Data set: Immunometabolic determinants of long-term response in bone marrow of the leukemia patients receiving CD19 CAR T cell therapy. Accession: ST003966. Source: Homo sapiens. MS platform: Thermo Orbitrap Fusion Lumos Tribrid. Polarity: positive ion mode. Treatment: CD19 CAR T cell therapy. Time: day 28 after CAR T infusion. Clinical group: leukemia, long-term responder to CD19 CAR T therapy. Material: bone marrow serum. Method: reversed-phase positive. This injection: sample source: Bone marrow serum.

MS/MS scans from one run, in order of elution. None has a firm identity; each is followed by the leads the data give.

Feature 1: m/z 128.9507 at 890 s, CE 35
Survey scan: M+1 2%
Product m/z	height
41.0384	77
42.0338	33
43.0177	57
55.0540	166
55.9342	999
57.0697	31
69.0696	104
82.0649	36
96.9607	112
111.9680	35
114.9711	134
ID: Likely inorganic or metal-containing ion. A better scan would help confirm this.

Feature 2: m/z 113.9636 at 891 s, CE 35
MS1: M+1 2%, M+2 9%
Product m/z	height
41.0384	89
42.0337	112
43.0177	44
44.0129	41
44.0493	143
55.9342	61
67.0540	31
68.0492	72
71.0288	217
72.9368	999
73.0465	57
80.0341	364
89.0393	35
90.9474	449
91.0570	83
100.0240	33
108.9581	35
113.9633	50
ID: Probably not a sample metabolite as such: iron adduct ion, FeC2H4NO+. A better scan would help confirm this.

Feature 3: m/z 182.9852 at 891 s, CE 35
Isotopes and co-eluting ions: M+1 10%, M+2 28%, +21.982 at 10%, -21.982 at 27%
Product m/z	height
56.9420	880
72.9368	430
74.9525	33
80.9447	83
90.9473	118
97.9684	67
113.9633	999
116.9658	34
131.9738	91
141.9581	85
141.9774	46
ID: Likely inorganic or metal-containing ion.
